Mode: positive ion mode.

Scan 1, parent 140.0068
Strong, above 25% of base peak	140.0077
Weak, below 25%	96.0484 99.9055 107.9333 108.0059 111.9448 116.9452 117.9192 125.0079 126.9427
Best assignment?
Likely inorganic or metal-containing ion. Observed at 6.9 min.

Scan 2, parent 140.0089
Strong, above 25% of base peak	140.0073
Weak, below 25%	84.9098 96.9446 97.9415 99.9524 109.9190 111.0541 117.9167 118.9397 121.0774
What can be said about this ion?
Likely inorganic or metal-containing ion. Observed at 7.0 min.

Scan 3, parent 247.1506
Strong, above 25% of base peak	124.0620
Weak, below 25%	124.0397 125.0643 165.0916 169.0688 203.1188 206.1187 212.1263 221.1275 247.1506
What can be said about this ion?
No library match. Formula: undetermined. Observed at 7.2 min.

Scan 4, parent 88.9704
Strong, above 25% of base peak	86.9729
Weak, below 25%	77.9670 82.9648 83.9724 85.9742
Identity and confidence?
Likely inorganic or metal-containing ion. Observed at 7.3 min.

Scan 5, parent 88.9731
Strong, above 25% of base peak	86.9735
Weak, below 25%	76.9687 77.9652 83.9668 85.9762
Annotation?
Likely inorganic or metal-containing ion. Observed at 7.3 min.

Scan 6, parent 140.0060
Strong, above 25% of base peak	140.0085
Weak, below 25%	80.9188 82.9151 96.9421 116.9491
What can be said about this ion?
Likely inorganic or metal-containing ion. Observed at 7.8 min.

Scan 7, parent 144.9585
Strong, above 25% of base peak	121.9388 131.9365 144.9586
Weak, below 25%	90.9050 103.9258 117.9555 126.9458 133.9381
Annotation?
Likely inorganic or metal-containing ion. Observed at 7.8 min.

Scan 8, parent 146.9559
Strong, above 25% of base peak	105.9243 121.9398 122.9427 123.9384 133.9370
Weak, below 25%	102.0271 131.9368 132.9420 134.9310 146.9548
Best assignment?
Likely inorganic or metal-containing ion. Observed at 8.1 min.

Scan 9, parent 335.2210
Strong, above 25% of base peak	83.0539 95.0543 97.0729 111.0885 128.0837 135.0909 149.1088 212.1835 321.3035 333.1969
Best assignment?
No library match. Formula: undetermined. Fragments with one fitting formula: 135.0909 C8H11N2+. Observed at 8.4 min.

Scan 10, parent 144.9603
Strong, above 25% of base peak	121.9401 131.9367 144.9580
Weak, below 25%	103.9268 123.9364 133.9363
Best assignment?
Likely inorganic or metal-containing ion. Observed at 8.4 min.

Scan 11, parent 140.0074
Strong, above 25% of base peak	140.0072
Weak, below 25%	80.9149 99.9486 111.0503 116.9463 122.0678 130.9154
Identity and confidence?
Likely inorganic or metal-containing ion. Observed at 8.4 min.

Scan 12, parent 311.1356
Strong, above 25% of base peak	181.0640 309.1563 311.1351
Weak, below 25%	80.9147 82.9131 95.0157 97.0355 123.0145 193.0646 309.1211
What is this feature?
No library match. Formula: undetermined. Observed at 9.3 min.

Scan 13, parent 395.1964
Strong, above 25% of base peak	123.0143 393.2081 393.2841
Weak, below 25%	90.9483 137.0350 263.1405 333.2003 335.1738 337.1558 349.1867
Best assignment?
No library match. Formula: undetermined. Losses from the precursor: C2H4O2 to 335.1738. Observed at 9.3 min.

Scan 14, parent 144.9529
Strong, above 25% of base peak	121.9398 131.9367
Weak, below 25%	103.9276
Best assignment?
Likely inorganic or metal-containing ion. Observed at 9.4 min.

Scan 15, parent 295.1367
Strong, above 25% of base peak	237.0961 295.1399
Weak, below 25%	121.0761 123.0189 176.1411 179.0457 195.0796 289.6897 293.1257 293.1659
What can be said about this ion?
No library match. Formula: undetermined. Fragments with one fitting formula: 121.0761 C7H9N2+. Observed at 9.5 min.

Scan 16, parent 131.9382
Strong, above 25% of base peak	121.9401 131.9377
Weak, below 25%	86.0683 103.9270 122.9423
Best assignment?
Likely inorganic or metal-containing ion. Observed at 9.5 min.

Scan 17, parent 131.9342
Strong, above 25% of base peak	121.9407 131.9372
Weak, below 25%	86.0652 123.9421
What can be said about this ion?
Likely inorganic or metal-containing ion. This scan alone may not settle the call. Observed at 9.6 min.

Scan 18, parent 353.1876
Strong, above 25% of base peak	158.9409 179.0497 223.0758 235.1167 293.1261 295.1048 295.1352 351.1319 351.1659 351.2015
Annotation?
Tentative composition C21H25N2O3+. Observed at 9.6 min.

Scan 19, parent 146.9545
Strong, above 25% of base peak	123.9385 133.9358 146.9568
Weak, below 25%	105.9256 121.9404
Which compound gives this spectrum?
Likely inorganic or metal-containing ion. Observed at 9.8 min.

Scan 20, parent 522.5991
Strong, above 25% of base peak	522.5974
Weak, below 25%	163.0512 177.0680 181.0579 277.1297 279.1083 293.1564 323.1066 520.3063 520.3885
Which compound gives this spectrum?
Tentative composition C36H76N+. Observed at 9.9 min.

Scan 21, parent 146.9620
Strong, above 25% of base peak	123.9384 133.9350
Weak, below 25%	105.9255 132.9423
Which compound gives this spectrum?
Likely inorganic or metal-containing ion. Observed at 9.9 min.

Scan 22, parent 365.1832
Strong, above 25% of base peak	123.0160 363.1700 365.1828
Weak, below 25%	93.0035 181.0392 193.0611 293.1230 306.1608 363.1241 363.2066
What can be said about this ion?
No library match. Formula: undetermined. Observed at 10.2 min.

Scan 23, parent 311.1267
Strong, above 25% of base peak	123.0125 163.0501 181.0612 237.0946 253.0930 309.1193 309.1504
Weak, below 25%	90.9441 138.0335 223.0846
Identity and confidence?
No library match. Formula: undetermined. Observed at 10.2 min.

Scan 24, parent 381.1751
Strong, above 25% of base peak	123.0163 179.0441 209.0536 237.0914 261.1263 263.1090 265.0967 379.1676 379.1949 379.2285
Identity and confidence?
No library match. Formula: undetermined. Observed at 10.2 min.

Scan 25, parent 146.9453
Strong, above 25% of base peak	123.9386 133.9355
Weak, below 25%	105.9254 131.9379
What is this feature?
Likely inorganic or metal-containing ion. Observed at 10.3 min.

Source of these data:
MS platform: maXis
Run type: blank
Data set: 20200205 FecalKit LCMS Evaluation
Repository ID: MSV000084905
